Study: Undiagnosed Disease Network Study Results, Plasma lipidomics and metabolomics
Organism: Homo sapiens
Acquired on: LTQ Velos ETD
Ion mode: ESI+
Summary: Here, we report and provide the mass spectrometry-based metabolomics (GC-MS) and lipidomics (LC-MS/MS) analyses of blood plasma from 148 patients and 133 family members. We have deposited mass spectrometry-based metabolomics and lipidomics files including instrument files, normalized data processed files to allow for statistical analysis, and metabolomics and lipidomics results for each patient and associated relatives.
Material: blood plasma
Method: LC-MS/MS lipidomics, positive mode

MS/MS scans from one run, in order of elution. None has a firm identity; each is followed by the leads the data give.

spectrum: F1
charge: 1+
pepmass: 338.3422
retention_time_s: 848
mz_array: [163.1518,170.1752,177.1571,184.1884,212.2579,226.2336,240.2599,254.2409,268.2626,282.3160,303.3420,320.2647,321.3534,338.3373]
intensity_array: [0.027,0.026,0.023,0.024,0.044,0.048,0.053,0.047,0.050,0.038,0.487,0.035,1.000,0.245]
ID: Ion formula probably C22H44NO+. A better scan would help confirm this. Much of the strong signal is not assigned to this ion.

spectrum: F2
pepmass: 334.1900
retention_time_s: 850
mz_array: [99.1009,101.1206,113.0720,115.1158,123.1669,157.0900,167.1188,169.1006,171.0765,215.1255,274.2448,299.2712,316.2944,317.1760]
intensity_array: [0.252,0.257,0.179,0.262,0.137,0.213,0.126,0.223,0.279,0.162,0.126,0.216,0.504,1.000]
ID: Small ions: 171.0765 C7H11N2O3+, 167.1188 C9H15N2O+.

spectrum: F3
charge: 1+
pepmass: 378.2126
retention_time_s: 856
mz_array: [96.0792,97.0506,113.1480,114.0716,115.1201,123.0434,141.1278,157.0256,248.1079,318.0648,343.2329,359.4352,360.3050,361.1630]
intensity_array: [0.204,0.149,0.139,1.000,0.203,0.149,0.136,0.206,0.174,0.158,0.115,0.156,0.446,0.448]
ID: Small ions: 141.1278 C9H17O+, 97.0506 C3H5N4+.

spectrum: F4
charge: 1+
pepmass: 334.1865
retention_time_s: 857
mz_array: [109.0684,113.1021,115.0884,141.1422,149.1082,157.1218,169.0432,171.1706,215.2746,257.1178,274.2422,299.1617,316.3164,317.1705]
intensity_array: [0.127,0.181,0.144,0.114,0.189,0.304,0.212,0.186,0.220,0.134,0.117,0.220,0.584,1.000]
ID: Small ions: 149.1082 C9H13N2+.

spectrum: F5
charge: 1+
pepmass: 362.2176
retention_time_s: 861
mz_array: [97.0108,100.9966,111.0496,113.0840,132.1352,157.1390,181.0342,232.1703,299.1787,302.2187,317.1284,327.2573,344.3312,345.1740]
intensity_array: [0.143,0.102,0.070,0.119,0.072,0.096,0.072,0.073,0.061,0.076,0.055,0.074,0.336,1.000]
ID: Ion formula C17H32NO7+; adduct and structure open. A better scan would help confirm this.

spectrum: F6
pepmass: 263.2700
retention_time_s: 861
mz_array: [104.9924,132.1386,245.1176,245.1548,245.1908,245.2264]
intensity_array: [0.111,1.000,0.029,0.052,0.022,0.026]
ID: Ion formula probably C14H35N2O2+. (p = 0.74).
Assigned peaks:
132.1386: C7H18NO+

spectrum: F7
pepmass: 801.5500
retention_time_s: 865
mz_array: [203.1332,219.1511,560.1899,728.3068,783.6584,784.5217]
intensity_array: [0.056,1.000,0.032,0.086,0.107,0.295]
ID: Ion formula probably C48H73N4O6+. A better scan would help confirm this.

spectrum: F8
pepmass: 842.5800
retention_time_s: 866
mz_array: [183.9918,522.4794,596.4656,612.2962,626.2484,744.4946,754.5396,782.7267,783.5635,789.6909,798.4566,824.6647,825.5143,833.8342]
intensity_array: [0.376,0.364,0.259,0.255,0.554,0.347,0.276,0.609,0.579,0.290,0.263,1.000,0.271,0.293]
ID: Ion formula probably C50H76N5O6+. This ion alone may not settle the call.

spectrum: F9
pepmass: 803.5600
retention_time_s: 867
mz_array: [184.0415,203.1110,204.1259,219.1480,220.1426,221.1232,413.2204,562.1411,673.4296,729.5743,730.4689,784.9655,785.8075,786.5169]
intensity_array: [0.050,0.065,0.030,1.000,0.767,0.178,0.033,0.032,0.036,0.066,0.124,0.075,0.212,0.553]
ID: Ion formula probably C48H73N4O6+. What was isolated is the M+2 isotope of that ion.

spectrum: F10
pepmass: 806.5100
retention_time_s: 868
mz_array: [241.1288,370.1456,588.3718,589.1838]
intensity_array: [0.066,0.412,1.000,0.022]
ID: Likely formula C48H69N3O6 ([M+Na]+, ion C48H69N3NaO6+). Class: Benzene and substituted derivatives. A better scan would help confirm this. (p = 0.75).
Assigned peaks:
370.1456: C24H20NO3+
588.3718: C37H50NO5+
Chance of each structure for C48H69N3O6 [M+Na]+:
30% Irganox 3114, CC(C)(C)c1cc(Cn2c(=O)n(Cc3cc(C(C)(C)C)c(O)c(C(C)(C)C)c3)c(=O)n(Cc3cc(C(C)(C)C)c(O)c(C(C)(C)C)c3)c2=O)cc(C(C)(C)C)c1O
70% something else

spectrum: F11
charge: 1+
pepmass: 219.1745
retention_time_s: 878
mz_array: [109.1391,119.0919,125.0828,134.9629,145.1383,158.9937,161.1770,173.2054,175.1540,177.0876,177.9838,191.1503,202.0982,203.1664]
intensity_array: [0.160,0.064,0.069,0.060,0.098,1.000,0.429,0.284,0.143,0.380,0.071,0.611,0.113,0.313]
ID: Ion formula probably C15H23O+. A better scan would help confirm this. Much of the strong signal is not assigned to this ion.

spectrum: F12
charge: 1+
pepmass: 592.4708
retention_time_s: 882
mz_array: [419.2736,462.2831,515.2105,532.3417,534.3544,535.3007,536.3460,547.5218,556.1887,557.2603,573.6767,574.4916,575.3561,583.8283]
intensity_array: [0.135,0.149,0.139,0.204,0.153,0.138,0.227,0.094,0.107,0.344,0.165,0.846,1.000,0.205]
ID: Ion formula C32H67NO6P+; adduct and structure open. A better scan would help confirm this.

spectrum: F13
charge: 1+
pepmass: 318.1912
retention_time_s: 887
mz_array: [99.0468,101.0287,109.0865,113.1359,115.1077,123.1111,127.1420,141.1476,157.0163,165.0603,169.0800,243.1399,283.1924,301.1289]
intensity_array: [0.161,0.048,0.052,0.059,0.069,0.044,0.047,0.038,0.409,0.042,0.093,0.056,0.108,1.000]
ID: Ion formula C15H28NO6+; adduct and structure open. A better scan would help confirm this. Much of the strong signal is not assigned to this ion.

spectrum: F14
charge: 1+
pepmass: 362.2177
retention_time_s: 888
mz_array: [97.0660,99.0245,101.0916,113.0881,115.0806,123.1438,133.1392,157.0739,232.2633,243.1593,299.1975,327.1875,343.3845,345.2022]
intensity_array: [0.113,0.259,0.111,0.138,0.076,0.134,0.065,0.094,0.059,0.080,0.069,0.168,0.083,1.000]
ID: Ion formula C17H32NO7+; adduct and structure open. A better scan would help confirm this.

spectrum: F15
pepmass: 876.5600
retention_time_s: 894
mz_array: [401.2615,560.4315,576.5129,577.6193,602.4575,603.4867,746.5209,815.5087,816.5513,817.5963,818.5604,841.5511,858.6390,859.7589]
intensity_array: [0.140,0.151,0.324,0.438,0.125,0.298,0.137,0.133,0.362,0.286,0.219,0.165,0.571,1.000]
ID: Ion formula probably C45H83NO13P+. A better scan would help confirm this.

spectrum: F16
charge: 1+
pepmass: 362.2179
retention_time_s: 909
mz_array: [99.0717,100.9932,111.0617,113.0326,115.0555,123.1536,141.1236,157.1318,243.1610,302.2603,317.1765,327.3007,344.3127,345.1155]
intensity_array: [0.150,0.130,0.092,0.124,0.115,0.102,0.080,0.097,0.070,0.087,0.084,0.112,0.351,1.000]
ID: Ion formula C17H32NO7+; adduct and structure open. A better scan would help confirm this.

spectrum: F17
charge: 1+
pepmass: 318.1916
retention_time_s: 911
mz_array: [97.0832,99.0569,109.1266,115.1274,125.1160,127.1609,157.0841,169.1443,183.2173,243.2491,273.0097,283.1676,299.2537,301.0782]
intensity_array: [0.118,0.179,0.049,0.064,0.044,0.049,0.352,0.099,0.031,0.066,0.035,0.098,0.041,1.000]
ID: Ion formula C15H28NO6+; adduct and structure open. A better scan would help confirm this. Much of the strong signal is not assigned to this ion.

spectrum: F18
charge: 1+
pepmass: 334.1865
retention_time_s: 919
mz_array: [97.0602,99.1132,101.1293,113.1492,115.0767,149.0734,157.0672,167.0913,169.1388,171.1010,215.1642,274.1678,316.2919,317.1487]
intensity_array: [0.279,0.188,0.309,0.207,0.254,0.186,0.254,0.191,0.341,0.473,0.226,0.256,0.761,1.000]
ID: Ion formula probably C15H28NO7+.

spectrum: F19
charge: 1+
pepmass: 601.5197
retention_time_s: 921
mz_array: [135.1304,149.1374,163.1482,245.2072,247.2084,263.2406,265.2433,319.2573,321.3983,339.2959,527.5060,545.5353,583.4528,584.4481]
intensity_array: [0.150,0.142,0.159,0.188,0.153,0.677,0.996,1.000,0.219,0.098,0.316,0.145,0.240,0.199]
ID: Ion formula probably C39H69O4+.

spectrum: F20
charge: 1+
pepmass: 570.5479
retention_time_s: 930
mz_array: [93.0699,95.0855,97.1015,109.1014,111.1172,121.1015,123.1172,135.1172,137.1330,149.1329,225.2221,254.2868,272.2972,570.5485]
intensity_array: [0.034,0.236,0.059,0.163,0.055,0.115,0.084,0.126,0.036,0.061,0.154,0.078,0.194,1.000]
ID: Small ions: 149.1329 C11H17+, 137.1330 C10H17+, 135.1172 C10H15+, 123.1172 C9H15+, 121.1015 C9H13+, 111.1172 C8H15+, 109.1014 C8H13+, 97.1015 C7H13+, 95.0855 C7H11+, 93.0699 C7H9+.

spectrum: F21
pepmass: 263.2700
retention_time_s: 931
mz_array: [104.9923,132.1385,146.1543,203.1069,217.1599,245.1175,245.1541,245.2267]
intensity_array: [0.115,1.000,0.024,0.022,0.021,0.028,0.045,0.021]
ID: Ion formula probably C14H35N2O2+. (p = 0.74).
Assigned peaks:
132.1385: C7H18NO+

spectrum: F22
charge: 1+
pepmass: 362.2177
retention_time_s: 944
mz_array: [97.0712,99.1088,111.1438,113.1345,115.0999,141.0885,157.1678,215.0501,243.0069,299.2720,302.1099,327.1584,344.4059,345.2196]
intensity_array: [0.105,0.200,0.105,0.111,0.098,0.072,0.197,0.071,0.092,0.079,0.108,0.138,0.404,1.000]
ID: Ion formula C17H32NO7+; adduct and structure open. A better scan would help confirm this.

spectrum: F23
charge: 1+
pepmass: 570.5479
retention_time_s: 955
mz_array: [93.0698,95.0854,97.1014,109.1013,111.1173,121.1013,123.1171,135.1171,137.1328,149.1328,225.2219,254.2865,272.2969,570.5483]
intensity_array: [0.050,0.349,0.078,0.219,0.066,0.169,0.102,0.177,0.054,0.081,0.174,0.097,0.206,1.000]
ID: Small ions: 149.1328 C11H17+, 137.1328 C10H17+, 135.1171 C10H15+, 123.1171 C9H15+, 121.1013 C9H13+, 111.1173 C8H15+, 109.1013 C8H13+, 97.1014 C7H13+, 95.0854 C7H11+, 93.0698 C7H9+.

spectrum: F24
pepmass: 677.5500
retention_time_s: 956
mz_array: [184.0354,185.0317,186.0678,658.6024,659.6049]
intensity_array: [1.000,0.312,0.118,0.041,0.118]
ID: Likely inorganic or metal-containing ion. A better scan would help confirm this. (p = 0.78)

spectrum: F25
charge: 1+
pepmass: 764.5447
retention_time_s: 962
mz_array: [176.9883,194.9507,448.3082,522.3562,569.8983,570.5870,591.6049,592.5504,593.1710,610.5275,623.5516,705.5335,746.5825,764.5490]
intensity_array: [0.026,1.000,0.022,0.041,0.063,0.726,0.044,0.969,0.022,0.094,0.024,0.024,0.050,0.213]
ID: Ion formula probably C40H79NO10P+. A better scan would help confirm this.

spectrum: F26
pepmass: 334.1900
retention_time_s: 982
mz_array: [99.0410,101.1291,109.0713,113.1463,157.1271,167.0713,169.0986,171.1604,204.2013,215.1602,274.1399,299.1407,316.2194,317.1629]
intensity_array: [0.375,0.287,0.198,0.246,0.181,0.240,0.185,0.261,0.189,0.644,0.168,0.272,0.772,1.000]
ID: Precursor loses NH3 to 317.1629. Small ions: 171.1604 C8H19N4+.

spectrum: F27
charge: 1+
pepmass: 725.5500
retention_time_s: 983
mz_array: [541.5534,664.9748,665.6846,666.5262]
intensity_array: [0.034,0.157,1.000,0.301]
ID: Ion formula probably C39H77N2NaO6P+. What was isolated is the M+2 isotope of that ion.

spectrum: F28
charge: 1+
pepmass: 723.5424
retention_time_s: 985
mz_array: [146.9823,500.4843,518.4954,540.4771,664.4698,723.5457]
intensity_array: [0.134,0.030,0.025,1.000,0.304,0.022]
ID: A weak lead: SM 34:2;O2, C39H77N2O6P, [M+Na]+. (p = 0.54).
Assigned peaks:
146.9823: C2H5NaO4P+
664.4698: C36H68NNaO6P+ (loss of C3H9N)
723.5457: C39H77N2NaO6P+ (precursor)

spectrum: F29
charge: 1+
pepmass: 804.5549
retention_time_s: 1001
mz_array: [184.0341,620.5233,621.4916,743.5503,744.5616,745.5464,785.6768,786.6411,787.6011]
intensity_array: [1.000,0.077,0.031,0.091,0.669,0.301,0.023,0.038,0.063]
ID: Ion formula probably C46H79NO8P+. A better scan would help confirm this.
